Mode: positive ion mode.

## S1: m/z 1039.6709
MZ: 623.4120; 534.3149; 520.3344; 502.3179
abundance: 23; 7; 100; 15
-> Tentative composition C52H101N2O14P2+. A better scan would help confirm this. Much of the strong signal is not assigned to this ion. Retention 6.9 min.

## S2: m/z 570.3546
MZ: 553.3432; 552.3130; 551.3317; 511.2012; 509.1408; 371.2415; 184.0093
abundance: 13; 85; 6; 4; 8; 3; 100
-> Ion formula C30H53NO7P+; adduct and structure open. A better scan would help confirm this. Much of the strong signal is not assigned to this ion. Retention 6.8 min.

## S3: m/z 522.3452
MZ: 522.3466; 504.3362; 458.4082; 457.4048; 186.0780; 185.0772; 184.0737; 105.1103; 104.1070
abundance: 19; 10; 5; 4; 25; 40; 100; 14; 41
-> Likely the lipid LPC 18:2 (C26H50NO7P, [M+H]+). What was isolated is the M+2 isotope of that ion. Retention 6.8 min.

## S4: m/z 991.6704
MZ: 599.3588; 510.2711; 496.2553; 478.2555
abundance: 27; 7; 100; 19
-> Ion formula C48H101N2O14P2+; adduct and structure open. A better scan would help confirm this. Retention 7.7 min.
Fragment ions: m/z 478.2555 C22H41NO8P+; m/z 510.2711 C26H40NO9+; m/z 599.3588 C27H57N2O8P2+

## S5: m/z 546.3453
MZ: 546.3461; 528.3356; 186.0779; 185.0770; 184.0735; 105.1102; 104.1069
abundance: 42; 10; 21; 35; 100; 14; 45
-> Tentative composition C28H51NO7P+. What was isolated is the M+2 isotope of that ion. Retention 6.7 min.

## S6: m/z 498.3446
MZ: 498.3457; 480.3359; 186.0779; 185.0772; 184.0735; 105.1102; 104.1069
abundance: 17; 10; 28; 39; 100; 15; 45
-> Tentative composition C24H51NO7P+. What was isolated is the M+2 isotope of that ion. Retention 7.7 min.

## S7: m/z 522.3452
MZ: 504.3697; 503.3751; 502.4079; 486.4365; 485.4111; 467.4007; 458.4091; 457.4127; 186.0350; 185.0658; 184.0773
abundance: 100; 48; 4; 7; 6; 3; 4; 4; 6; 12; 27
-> Tentative composition C26H51NO7P+. What was isolated is the M+2 isotope of that ion. Retention 6.8 min.

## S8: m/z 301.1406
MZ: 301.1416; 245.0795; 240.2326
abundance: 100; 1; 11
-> Tentative composition C16H22NaO4+. A better scan would help confirm this. Retention 7.0 min.

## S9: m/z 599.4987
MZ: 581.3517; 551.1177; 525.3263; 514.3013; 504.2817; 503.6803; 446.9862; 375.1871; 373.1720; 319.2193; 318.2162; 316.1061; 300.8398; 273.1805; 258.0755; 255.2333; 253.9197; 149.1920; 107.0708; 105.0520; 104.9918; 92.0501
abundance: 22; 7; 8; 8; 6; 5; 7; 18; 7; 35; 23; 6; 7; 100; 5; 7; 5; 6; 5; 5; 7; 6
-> Small ions: 107.0708 C4H11O3+, 92.0501 C6H6N+. Retention 7.1 min.

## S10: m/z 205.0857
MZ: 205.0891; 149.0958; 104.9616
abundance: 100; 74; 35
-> Ion formula C12H13O3+; adduct and structure open. A better scan would help confirm this. Retention 7.2 min.
Fragment ions: m/z 149.0958 C10H13O+ (C2O2 lost)

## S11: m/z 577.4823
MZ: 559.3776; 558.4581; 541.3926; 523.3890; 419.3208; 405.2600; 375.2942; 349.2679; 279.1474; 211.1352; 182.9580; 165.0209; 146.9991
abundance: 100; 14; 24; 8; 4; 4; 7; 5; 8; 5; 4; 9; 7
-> Tentative composition C36H65O5+. A better scan would help confirm this. Much of the strong signal is not assigned to this ion. Retention 7.4 min.

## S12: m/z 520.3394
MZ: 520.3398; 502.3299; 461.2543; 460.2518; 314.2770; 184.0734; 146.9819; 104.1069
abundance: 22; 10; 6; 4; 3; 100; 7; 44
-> C26H51NO7P+; most likely C26H50NO7P as [M+H]+. No structure assigned. Retention 7.3 min.
Fragment ions: m/z 104.1069 C5H14NO+; m/z 184.0734 C5H15NO4P+; m/z 502.3299 C26H49NO6P+ (H2O lost); m/z 520.3398 precursor

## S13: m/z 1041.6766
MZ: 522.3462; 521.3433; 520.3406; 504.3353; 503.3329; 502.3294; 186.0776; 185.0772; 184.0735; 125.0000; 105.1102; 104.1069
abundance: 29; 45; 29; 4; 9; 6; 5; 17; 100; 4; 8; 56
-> Tentative composition C52H101N2O14P2+. What was isolated is the M+2 isotope of that ion. Retention 6.9 min.

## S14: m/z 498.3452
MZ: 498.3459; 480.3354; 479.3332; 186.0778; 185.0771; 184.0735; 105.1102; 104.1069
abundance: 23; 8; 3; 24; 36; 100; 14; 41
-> Ion formula C24H51NO7P+; adduct and structure open. What was isolated is the M+2 isotope of that ion. Retention 7.5 min.

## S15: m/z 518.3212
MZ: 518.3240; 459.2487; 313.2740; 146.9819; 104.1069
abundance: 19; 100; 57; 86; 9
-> A weak lead: LPC 16:0, C24H50NO7P, [M+Na]+. Retention 7.4 min.
Fragment ions: m/z 104.1069 C5H14NO+; m/z 146.9819 C2H5NaO4P+; m/z 313.2740 C19H37O3+; m/z 459.2487 C21H41NaO7P+ (C3H9N lost); m/z 518.3240 precursor

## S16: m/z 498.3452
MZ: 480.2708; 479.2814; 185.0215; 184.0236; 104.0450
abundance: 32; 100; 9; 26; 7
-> Ion formula C24H51NO7P+; adduct and structure open. What was isolated is the M+2 isotope of that ion. Retention 7.5 min.

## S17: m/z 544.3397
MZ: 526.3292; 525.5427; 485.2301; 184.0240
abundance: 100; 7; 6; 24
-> A weak lead: LPC 20:4, C28H50NO7P, [M+H]+. A better scan would help confirm this. Retention 7.1 min.
Fragment ions: m/z 526.3292 C28H49NO6P+ (H2O lost)

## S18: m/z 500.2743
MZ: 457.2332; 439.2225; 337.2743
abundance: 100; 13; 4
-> A weak lead: LPE 18:2, C23H44NO7P, [M+Na]+. Retention 7.1 min.
Fragment ions: m/z 439.2225 C21H37NaO6P+ (C2H7NO lost); m/z 457.2332 C21H39NaO7P+ (C2H5N lost)

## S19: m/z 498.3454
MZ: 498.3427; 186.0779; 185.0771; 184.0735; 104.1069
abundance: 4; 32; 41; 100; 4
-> Ion formula C24H51NO7P+; adduct and structure open. What was isolated is the M+2 isotope of that ion. Retention 7.3 min.

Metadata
Organism: Homo sapiens
Acquired on: LTQ Velos ETD
Method: LC-MS/MS lipidomics positive mode
Clinical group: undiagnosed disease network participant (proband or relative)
Material: blood plasma
Title: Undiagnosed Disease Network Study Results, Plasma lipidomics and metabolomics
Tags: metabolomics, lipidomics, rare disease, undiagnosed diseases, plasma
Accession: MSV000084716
